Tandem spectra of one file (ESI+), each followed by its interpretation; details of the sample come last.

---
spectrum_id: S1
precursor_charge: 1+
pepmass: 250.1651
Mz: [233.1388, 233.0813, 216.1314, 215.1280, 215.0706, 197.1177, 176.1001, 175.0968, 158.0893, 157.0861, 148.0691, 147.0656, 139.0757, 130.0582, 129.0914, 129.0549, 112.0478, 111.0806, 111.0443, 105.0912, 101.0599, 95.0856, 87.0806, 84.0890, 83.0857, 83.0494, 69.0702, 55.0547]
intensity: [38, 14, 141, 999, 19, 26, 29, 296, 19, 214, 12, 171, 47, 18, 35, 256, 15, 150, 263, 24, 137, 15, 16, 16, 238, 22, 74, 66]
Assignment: Precursor loses H2O + NH3 to 215.1280. Fragment formulas: 215.1280 C11H19O4+, 175.0968 C8H15O4+, 129.0549 C6H9O3+, 111.0443 C6H7O2+. [M+NH4]+ of C11H20O5; best candidate, uncertain: neopentyl glycol adipate, CC(C)(CO)COC(=O)CCCCC(=O)O. tR 183 s.
Structure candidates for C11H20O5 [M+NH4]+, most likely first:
- 63% neopentyl glycol adipate, CC(C)(CO)COC(=O)CCCCC(=O)O
- 4% 6-(2-hydroxypentoxy)-6-oxohexanoic acid, CCCC(O)COC(=O)CCCCC(=O)O
- 4% 6-(3-hydroxypentoxy)-6-oxohexanoic acid, CCC(O)CCOC(=O)CCCCC(=O)O
- 3% 6-(5-hydroxypentoxy)-6-oxohexanoic acid, O=C(O)CCCCC(=O)OCCCCCO
- 26% none of these

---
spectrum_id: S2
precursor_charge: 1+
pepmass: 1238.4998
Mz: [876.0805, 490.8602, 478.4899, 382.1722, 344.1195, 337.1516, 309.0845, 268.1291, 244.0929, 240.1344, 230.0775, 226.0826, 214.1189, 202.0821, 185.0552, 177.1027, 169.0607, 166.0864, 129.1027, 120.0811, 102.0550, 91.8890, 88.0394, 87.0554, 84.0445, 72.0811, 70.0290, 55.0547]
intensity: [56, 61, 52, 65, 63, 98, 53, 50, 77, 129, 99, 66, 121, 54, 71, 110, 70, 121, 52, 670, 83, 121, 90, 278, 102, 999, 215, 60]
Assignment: By mass alone: 169.0607 C7H9N2O3+, 120.0811 C8H10N+, 102.0550 C4H8NO2+, 88.0394 C3H6NO2+, 87.0554 C3H7N2O+, 84.0445 C4H6NO+, 72.0811 C4H10N+, 70.0290 C3H4NO+. Commonly read as 120.0811 (phenylalanine immonium), though other structures fit. tR 189 s.

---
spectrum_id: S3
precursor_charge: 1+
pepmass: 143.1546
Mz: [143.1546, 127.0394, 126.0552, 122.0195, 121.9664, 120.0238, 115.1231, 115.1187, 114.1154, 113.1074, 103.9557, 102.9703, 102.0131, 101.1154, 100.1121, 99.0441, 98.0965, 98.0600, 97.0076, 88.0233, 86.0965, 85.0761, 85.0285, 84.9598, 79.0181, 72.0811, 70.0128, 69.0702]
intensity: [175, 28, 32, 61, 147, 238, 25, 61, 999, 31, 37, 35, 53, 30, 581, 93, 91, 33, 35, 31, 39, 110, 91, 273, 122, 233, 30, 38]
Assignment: Fragments: 100.1121 C6H14N+, 85.0761 C4H9N2+, 72.0811 C4H10N+. Likely formula C8H18N2 ([M+H]+, ion C8H19N2+). tR 197 s.

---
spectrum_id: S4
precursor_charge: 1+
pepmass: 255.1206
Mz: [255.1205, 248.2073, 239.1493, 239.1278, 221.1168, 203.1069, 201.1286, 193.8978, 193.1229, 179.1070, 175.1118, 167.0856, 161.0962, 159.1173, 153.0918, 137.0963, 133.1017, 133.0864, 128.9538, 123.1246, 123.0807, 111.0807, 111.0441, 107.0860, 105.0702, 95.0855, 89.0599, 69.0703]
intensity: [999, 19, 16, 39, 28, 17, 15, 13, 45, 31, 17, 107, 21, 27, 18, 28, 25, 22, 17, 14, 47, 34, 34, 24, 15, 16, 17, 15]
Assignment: By mass alone: 133.0864 C6H13O3+, 111.0807 C7H11O+, 105.0702 C8H9+, 95.0855 C7H11+, 89.0599 C4H9O2+, 69.0703 C5H9+. Commonly read as 133.0864 (polyethylene glycol unit), 89.0599 (polyethylene glycol unit), though other structures fit. tR 195 s.

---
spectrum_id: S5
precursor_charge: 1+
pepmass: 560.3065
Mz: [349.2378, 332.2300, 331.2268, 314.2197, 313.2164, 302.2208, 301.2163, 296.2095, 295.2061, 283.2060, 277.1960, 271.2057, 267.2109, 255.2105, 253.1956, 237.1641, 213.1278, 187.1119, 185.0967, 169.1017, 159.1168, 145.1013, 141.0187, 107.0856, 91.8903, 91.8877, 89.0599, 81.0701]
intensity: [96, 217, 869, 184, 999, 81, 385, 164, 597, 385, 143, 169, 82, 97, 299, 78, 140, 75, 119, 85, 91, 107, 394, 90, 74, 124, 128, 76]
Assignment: Likely formula C27H42O11 ([M+NH4]+, ion C27H46NO11+). Likely class: Steroids and steroid derivatives. tR 193 s.
Structure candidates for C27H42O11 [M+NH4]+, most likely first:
- 12% CC12CCC(OC3OC(C(=O)O)C(O)C(O)C3O)CC1CCC1C2C(O)CC2(C)C1CCC2(O)C(=O)CO
- 9% Cortolone-3-glucuronide, CC12CC(OC3OC(C(=O)O)C(O)C(O)C3O)CCC1CCC1C2C(=O)CC2(C)C1CCC2(O)C(O)CO
- 79% none of these

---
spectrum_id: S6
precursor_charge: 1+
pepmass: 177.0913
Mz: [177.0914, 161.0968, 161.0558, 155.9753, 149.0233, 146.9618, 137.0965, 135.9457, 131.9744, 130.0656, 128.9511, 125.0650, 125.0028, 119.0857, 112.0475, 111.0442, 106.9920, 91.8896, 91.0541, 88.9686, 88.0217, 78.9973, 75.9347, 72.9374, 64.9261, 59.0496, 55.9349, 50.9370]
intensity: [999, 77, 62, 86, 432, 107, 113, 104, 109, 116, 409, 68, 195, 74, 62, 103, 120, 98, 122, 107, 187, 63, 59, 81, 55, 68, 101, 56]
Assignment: Best ion formula, uncertain: C11H13O2+. This ion alone may not settle the call. Much of the strong signal is not assigned to this ion. tR 192 s.

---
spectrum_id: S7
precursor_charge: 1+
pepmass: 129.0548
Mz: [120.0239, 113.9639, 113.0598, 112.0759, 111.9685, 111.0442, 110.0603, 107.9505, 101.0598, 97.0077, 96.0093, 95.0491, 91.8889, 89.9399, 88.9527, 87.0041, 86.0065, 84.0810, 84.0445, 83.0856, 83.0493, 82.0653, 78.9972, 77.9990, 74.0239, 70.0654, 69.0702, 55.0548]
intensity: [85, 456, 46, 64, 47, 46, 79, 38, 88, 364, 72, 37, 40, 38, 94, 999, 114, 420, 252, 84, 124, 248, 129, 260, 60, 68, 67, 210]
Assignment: Precursor loses CH2O2 to 83.0493, C2H2O3 to 55.0548. By mass alone: 101.0598 C5H9O2+, 84.0445 C4H6NO+, 83.0493 C5H7O+, 74.0239 C2H4NO2+, 69.0702 C5H9+, 55.0548 C4H7+. Commonly read as 84.0445 (glutamate or glutamine fragment), though other structures fit. tR 182 s.

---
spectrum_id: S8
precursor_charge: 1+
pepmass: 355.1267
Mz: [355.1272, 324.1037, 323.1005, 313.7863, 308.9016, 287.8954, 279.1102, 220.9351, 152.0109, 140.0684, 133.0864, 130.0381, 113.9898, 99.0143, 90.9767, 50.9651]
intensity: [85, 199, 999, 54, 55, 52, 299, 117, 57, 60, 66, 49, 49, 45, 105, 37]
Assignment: Precursor loses CH4O to 323.1005. Likely formula C17H20N2O5 ([M+Na]+, ion C17H20N2NaO5+). tR 194 s.

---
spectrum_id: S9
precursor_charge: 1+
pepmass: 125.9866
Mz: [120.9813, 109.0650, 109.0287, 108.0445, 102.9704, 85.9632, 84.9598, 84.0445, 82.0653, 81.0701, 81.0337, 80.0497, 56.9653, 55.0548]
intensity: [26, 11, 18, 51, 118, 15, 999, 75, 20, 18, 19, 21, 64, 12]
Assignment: Reads as calcium adduct ion (CaC3H4NO2+). tR 192 s.

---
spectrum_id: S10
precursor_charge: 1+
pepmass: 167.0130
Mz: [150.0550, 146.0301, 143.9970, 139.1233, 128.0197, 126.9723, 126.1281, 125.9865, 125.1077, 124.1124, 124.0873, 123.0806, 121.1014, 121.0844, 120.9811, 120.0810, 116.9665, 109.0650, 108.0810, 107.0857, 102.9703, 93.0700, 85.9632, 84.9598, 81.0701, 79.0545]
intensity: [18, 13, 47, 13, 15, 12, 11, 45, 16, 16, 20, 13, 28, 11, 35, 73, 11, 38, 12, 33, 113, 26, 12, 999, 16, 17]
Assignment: Likely inorganic or metal-containing ion. tR 187 s.

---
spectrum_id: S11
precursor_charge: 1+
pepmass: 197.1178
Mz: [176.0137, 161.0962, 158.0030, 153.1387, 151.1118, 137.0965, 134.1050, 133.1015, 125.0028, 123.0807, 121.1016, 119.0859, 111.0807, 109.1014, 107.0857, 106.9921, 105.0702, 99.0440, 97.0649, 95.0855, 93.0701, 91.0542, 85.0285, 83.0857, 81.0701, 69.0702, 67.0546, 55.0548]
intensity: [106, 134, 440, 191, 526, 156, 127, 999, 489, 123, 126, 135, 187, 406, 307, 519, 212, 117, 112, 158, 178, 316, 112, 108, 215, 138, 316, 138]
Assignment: Precursor loses 2 H2O to 161.0962, CH2O2 to 151.1118, C2H4O2 to 137.0965, CH2O2 + H2O to 133.1015. Likely formula C11H16O3 ([M+H]+, ion C11H17O3+). This scan alone may not settle the call. tR 198 s.

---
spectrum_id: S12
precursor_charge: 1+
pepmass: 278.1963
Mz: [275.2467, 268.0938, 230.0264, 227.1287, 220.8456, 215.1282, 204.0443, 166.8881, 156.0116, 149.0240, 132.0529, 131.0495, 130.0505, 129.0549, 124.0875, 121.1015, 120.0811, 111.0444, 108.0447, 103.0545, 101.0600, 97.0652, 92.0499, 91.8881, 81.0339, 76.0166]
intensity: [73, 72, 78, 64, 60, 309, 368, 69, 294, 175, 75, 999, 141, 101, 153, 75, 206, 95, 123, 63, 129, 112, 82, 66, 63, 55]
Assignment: Ion formula C13H28NO5+; adduct and structure open. This scan alone may not settle the call. tR 181 s.

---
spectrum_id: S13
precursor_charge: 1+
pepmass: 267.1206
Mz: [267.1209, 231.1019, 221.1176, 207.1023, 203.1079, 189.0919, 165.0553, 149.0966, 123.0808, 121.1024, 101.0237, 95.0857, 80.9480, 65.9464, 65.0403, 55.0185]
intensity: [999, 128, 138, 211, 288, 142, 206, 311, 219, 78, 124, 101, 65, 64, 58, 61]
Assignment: Likely formula C12H20O5 ([M+Na]+, ion C12H20NaO5+). This scan alone may not settle the call. tR 194 s.

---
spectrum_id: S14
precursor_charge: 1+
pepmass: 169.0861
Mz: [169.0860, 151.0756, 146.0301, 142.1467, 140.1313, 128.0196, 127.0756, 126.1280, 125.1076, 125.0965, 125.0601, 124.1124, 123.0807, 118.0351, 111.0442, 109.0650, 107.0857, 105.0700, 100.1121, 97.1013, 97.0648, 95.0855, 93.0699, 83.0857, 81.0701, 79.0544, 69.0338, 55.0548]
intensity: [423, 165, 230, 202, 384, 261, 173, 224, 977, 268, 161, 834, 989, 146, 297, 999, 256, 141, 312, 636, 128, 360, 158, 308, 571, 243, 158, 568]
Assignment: Precursor loses CH2O2 to 123.0807, C2H4O2 to 109.0650, C2H2O3 to 95.0855, C3H2O3 to 83.0857. Fragments: 123.0807 C8H11O+, 109.0650 C7H9O+, 97.1013 C7H13+, 81.0701 C6H9+. Likely formula C9H12O3 ([M+H]+, ion C9H13O3+). tR 181 s.
Structure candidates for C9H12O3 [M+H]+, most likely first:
- 10% 3,5-dimethyl-5-(2-oxopropyl)furan-2-one, CC(=O)CC1(C)C=C(C)C(=O)O1
- 9% 3-methyl-2-(3-oxobutyl)-2H-furan-5-one, CC(=O)CCC1OC(=O)C=C1C
- 6% CC(=O)CCC1=C(C)COC1=O (in silico)
- 75% none of these

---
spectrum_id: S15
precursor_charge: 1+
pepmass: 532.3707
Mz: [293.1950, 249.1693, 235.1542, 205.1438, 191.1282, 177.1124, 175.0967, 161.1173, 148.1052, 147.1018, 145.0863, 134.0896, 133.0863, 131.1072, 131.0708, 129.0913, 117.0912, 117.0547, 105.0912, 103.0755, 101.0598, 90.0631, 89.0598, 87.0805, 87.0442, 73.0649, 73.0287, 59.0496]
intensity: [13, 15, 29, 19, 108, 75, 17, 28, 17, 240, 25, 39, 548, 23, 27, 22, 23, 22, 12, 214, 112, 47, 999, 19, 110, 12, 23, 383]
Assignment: Main product ions: 147.1018 C7H15O3+, 133.0863 C6H13O3+, 103.0755 C5H11O2+, 101.0598 C5H9O2+, 89.0598 C4H9O2+, 59.0496 C3H7O+. Likely formula C24H50O11 ([M+NH4]+, ion C24H54NO11+). tR 189 s.
Structure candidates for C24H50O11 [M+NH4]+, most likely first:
- 17% COCCOCCOCCOCCOCCOCCOCCOCCOCCOCCOC(C)C
- 83% none of these

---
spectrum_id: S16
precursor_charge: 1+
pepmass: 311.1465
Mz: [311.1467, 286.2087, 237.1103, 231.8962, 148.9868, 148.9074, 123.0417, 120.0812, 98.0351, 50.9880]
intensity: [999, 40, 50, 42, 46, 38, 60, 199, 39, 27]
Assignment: By mass alone: 120.0812 C8H10N+, 98.0351 C3H4N3O+. Commonly read as 120.0812 (phenylalanine immonium), though other structures fit. Tentative formulas, best first: C12H19N6O4+ (score 0.25, explains 53%). tR 188 s.

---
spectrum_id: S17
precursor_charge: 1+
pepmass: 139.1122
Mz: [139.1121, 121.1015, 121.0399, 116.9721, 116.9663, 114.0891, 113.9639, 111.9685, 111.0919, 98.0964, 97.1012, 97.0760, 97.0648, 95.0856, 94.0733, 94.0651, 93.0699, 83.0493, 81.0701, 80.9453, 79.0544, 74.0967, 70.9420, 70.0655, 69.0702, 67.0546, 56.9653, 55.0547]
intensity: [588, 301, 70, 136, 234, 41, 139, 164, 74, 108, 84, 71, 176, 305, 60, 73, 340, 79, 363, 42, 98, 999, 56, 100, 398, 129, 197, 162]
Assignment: Precursor loses H2O to 121.1015, C3H6 to 97.0648, C2H6O to 93.0699. Best ion formula, uncertain: C9H15O+. tR 192 s.

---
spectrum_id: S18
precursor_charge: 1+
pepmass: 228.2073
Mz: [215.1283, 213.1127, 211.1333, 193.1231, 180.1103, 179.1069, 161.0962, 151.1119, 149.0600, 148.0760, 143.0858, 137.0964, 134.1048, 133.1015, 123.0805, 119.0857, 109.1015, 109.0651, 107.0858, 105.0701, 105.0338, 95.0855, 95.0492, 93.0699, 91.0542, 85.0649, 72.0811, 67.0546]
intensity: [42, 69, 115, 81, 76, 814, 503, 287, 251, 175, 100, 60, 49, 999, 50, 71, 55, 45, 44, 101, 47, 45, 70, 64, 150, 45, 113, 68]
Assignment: Best ion formula, uncertain: C12H26N3O+. This scan alone may not settle the call. Much of the strong signal is not assigned to this ion. tR 190 s.

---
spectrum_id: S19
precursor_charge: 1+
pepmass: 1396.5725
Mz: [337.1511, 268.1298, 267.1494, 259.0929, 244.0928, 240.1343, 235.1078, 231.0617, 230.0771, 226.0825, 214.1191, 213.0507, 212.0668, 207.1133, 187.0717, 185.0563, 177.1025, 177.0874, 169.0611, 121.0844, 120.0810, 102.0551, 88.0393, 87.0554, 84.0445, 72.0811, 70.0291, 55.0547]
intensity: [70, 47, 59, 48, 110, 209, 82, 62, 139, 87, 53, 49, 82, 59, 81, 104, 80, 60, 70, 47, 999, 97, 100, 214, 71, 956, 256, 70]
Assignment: By mass alone: 120.0810 C8H10N+, 102.0551 C4H8NO2+, 88.0393 C3H6NO2+, 87.0554 C3H7N2O+, 84.0445 C4H6NO+, 72.0811 C4H10N+, 70.0291 C3H4NO+, 55.0547 C4H7+. Commonly read as 120.0810 (phenylalanine immonium), though other structures fit. tR 184 s.

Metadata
Species: Homo sapiens
Acquired on: Q Exactive
Study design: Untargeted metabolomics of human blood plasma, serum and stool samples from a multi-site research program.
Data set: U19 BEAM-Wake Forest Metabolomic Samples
Keywords: Serum, Plasma, Fecal
Accession: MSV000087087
